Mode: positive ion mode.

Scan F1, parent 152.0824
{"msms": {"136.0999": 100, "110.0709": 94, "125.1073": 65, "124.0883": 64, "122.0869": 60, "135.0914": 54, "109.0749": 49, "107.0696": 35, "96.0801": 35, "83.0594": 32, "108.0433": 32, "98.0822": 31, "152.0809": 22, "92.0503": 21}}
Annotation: Ion formula C7H10N3O+; adduct and structure open. This scan alone may not settle the call. It comes off at 727 s.

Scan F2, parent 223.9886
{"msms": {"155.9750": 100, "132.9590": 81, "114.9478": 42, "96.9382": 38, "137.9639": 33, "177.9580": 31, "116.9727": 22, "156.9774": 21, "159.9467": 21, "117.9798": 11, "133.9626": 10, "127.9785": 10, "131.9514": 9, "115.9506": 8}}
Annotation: Reads as inorganic or metal-containing ion. (p = 0.80). It comes off at 729 s.

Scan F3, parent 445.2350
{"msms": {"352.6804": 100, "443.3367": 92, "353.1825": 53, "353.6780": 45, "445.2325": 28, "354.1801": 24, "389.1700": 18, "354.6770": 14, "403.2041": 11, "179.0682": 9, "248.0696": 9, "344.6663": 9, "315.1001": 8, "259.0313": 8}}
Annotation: Best ion formula, uncertain: C20H39NaO7P+. This scan alone may not settle the call. Much of the strong signal is not assigned to this ion. It comes off at 680 s.

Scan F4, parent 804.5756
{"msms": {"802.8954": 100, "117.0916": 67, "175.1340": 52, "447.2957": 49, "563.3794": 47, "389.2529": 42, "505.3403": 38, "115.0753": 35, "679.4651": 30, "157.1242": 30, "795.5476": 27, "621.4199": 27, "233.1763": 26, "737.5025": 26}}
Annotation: By mass alone: 157.1242 C9H17O2+. No formula scored well. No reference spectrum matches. It comes off at 595 s.

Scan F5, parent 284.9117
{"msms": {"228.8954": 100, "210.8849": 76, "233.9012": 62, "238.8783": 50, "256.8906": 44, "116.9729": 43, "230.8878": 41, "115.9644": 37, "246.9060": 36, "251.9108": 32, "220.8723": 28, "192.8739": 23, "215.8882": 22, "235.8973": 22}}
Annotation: Reads as inorganic or metal-containing ion. (p = 0.80). It comes off at 670 s.

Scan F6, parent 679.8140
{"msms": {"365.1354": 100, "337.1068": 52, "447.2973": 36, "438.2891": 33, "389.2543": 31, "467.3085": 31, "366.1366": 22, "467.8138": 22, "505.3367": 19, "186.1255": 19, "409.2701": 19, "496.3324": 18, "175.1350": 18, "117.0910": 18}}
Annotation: No formula scored well. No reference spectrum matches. It comes off at 698 s.

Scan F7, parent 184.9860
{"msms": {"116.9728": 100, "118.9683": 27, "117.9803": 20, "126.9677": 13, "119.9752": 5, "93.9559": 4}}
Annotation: Reads as inorganic or metal-containing ion. (p = 0.80). It comes off at 707 s.

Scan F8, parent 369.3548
{"msms": {"147.1183": [100, "C11H15+"], "161.1346": [64, "C12H17+"], "135.1179": [39, "C10H15+"], "109.1024": [38, "C8H13+"], "369.3537": [36, "C27H45+ (precursor)"], "95.0874": [30, "C7H11+"], "133.1022": [29, "C10H13+"], "175.1506": 25, "149.1339": [25, "C11H17+"], "119.0870": [21, "C9H11+"], "105.0711": [19, "C8H9+"], "107.0860": [18, "C8H11+"], "121.1023": [17, "C9H13+"], "81.0724": 16}}
Annotation: Best ion formula, uncertain: C27H45+. Likely class: Steroids and steroid derivatives. This scan alone may not settle the call. (p = 0.88). It comes off at 629 s.

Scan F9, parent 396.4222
{"msms": {"396.4228": [100, "C26H54NO+ (precursor)"], "144.1392": [11, "C8H18NO+"], "172.1692": [6, "C10H22NO+"], "284.2929": 5, "200.1986": 3, "173.1345": 2}}
Annotation: Best ion formula, uncertain: C26H54NO+. (p = 0.73). It comes off at 621 s.
Candidates for C26H53NO [M+H]+, with the chance of each: 16-methyl-N-octylheptadecanamide, CCCCCCCCNC(=O)CCCCCCCCCCCCCCC(C)C 0.06; N-octadecyloctanamide, CCCCCCCCCCCCCCCCCCNC(=O)CCCCCCC 0.06; other 0.88

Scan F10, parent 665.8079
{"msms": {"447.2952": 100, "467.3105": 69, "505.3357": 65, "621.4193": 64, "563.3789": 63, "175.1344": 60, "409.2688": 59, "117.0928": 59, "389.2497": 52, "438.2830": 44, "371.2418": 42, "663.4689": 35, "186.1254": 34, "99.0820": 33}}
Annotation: By mass alone: 117.0928 C6H13O2+, 99.0820 C6H11O+. No formula scored well. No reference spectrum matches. It comes off at 672 s.

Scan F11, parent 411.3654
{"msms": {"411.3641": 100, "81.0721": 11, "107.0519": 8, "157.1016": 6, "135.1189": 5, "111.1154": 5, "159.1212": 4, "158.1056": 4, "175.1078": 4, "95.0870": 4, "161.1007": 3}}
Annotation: Ion formula C29H47O+; adduct and structure open. This scan alone may not settle the call. It comes off at 609 s.

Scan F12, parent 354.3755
{"msms": {"354.3751": [100, "C23H48NO+ (precursor)"], "102.0927": [5, "C5H12NO+"], "88.0772": [4, "C4H10NO+"], "214.2183": [2, "C13H28NO+"], "284.2964": [1, "C18H38NO+ loss of C5H10"], "130.1261": 1, "352.2247": 1, "116.1085": [1, "C6H14NO+"], "95.0877": 1, "83.0869": [1, "C6H11+"]}}
Annotation: Likely formula C23H47NO ([M+H]+, ion C23H48NO+). This scan alone may not settle the call. (p = 0.86). It comes off at 604 s.
Candidates for C23H47NO [M+H]+, with the chance of each: N-undecyldodecanamide, CCCCCCCCCCCNC(=O)CCCCCCCCCCC 0.06; N-methyldocosanamide, CCCCCCCCCCCCCCCCCCCCCC(=O)NC 0.04; other 0.90

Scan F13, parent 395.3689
{"msms": {"395.3708": [100, "C29H47+ (precursor)"], "159.1154": 98, "147.1169": [93, "C11H15+"], "145.1025": [70, "C11H13+"], "393.2124": 55, "173.1347": [54, "C13H17+"], "109.1011": [52, "C8H13+"], "133.1027": [51, "C10H13+"], "105.0728": 51, "175.1121": 48, "135.1197": 46, "121.1016": [44, "C9H13+"], "200.2009": 38, "143.0859": [38, "C11H11+"]}}
Annotation: Likely formula C29H50O2 ([M+H-2H2O]+, ion C29H47+). Likely class: Steroids and steroid derivatives. This scan alone may not settle the call. (p = 0.81). It comes off at 618 s.

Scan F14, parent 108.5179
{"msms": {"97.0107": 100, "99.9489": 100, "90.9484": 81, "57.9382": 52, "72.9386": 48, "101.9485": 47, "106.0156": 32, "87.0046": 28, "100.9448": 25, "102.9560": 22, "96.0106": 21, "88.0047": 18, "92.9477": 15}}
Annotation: Reads as inorganic or metal-containing ion. This scan alone may not settle the call. (p = 0.78). It comes off at 734 s.

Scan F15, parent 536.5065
{"msms": {"262.2539": [100, "C18H32N+"], "263.2570": 22, "280.2646": [15, "C18H34NO+"], "250.2543": [10, "C17H32N+"], "264.2673": [7, "C18H34N+"], "236.2381": [4, "C16H30N+"]}}
Annotation: Tentatively the lipid Cer 34:2;O2 (C34H65NO3, [M+H]+). (p = 0.54). It comes off at 621 s.

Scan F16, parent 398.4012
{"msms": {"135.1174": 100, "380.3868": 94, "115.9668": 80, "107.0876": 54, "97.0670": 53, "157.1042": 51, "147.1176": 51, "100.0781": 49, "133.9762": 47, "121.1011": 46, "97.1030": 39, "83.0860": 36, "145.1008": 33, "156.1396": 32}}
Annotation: Best ion formula, uncertain: C25H52NO2+. This scan alone may not settle the call. It comes off at 609 s.

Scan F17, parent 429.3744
{"msms": {"165.0920": [100, "C10H13O2+"], "164.0836": 15, "205.1248": [14, "C13H17O2+"], "429.3757": [12, "C29H49O2+ (precursor)"], "163.1129": [10, "C11H15O+"], "191.1078": [9, "C12H15O2+"], "177.0925": [9, "C11H13O2+"], "166.0959": 7, "149.0975": [7, "C10H13O+"], "137.0948": 6, "219.1389": [5, "C14H19O2+"]}}
Annotation: Likely formula C29H48O2 ([M+H]+, ion C29H49O2+). Likely class: Prenol lipids. (p = 0.74). It comes off at 638 s.
Candidates for C29H48O2 [M+H]+, with the chance of each: C=C(C)CCCC(C)CCCC(C)CCCC1(C)CCc2c(C)c(O)c(C)c(C)c2O1 0.30; C=C(C)C(CCC(C)CCCC(C)C)CCC1(C)CCc2c(C)c(O)c(C)c(C)c2O1 0.03; other 0.67

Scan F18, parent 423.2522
{"msms": {"180.9902": [100, "C4H6O6P+"], "152.9956": [33, "C3H6O5P+"], "162.9791": [27, "C4H4O5P+"], "134.9846": [9, "C3H4O4P+"], "199.0009": [9, "C4H8O7P+"], "421.2097": 7, "95.0847": [6, "C7H11+"], "121.1049": 5, "109.1034": 5}}
Annotation: Likely formula C20H39O7P ([M+H]+, ion C20H40O7P+). This scan alone may not settle the call. (p = 0.82). It comes off at 624 s.
Candidates for C20H39O7P [M+H]+, with the chance of each: dibutyl 2-dibutoxyphosphorylbutanedioate, CCCCOC(=O)CC(C(=O)OCCCC)P(=O)(OCCCC)OCCCC 0.30; (1,4-dioctoxy-1,4-dioxobutan-2-yl)phosphonic acid, CCCCCCCCOC(=O)CC(C(=O)OCCCCCCCC)P(=O)(O)O 0.11; other 0.59

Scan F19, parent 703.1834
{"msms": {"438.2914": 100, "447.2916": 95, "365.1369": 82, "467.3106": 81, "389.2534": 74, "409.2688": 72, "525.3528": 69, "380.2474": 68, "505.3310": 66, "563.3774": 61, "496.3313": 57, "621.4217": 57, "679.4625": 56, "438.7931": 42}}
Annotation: No formula scored well. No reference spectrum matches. It comes off at 716 s.

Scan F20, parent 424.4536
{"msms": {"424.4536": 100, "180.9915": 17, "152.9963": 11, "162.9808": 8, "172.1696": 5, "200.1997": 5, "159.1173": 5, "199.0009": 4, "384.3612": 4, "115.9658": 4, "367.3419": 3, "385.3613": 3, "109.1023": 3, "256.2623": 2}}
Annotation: Best ion formula, uncertain: C28H58NO+. This scan alone may not settle the call. It comes off at 655 s.

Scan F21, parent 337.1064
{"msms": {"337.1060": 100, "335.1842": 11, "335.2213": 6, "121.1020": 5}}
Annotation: Best ion formula, uncertain: C18H18NaO5+. This scan alone may not settle the call. It comes off at 611 s.

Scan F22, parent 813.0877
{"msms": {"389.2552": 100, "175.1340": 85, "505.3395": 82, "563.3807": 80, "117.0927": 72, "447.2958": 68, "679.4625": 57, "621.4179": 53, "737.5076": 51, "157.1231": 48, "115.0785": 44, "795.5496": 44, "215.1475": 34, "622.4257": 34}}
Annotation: By mass alone: 117.0927 C6H13O2+. No formula scored well. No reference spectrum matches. It comes off at 596 s.

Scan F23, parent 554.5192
{"msms": {"264.2701": [100, "C18H34N+"], "282.2803": [28, "C18H36NO+"], "265.2743": 21, "252.2726": 14, "301.1797": 10, "551.3656": 9, "253.2726": 6, "283.2841": 6, "249.0661": 6, "395.3658": 5, "209.1177": [5, "C12H17O3+"], "551.7089": 5, "552.3949": 5}}
Annotation: Likely formula C34H67NO4 ([M+H]+, ion C34H68NO4+). This scan alone may not settle the call. (p = 0.79). It comes off at 595 s.

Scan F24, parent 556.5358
{"msms": {"264.2719": [100, "C18H34N+"], "252.2725": 21, "282.2838": 15, "538.5168": [14, "C34H68NO3+ loss of H2O"], "265.2755": 11, "300.2953": 10, "518.5017": 9, "266.2751": 9, "253.2763": 7, "539.5353": 5, "256.2640": [5, "C16H34NO+"], "318.3045": [5, "C18H40NO3+"], "283.2872": 4}}
Annotation: Tentatively the lipid Cer 34:0;O3 (C34H69NO4, [M+H]+). (p = 0.59). It comes off at 628 s.

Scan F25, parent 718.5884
{"msms": {"538.5235": [100, "C34H68NO3+"], "556.5328": [41, "C34H70NO4+"], "539.5264": 37, "284.2979": [23, "C18H38NO+"], "266.2860": [14, "C18H36N+"], "557.5364": 14, "520.5142": [12, "C34H66NO2+"], "540.5273": 9, "272.2600": [8, "C16H34NO2+"], "285.2991": 6, "267.2923": 4, "521.5165": 4, "302.3025": 4}}
Annotation: Likely the lipid HexCer 34:0;O3 (C40H79NO9, [M+H]+). (p = 0.77). It comes off at 600 s.

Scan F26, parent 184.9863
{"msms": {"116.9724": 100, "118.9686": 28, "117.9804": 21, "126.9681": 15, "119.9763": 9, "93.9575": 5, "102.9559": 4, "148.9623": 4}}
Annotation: Reads as inorganic or metal-containing ion. (p = 0.80). It comes off at 673 s.

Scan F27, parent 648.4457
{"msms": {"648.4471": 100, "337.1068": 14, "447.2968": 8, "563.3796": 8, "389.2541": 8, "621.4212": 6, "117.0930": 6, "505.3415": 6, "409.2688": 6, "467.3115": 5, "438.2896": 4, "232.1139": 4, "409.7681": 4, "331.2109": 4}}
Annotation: By mass alone: 117.0930 C6H13O2+. Formula candidates: C37H62NO8+, score 0.21. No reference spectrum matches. It comes off at 657 s.

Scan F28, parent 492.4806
{"msms": {"236.2390": [100, "C16H30N+"], "264.2699": [69, "C18H34N+"], "237.2428": 18, "254.2502": [16, "C16H32NO+"], "265.2714": 15, "224.2401": [14, "C15H30N+"], "336.8047": 9, "282.2811": [7, "C18H36NO+"], "252.2720": [7, "C17H34N+"], "381.8013": 5, "225.2392": 4, "318.7924": 4}}
Annotation: Tentatively the lipid Cer 32:1;O2 (C32H63NO3, [M+H-H2O]+). (p = 0.58). It comes off at 618 s.

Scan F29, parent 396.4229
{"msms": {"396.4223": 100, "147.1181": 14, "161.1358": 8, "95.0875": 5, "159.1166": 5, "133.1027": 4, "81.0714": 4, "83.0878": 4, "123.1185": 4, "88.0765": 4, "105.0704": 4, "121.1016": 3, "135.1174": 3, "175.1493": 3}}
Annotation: Best ion formula, uncertain: C26H54NO+. This scan alone may not settle the call. It comes off at 661 s.

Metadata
Organism: Homo sapiens
MS platform: maXis
Preparation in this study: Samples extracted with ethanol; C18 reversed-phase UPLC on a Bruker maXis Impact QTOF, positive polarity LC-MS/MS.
Method: C18 RP-UPLC maXis Impact positive mode
Material: feces
Clinical group: healthy late preterm infant
Keywords: SEED, untargeted metabolomics, skin, fecal, oral
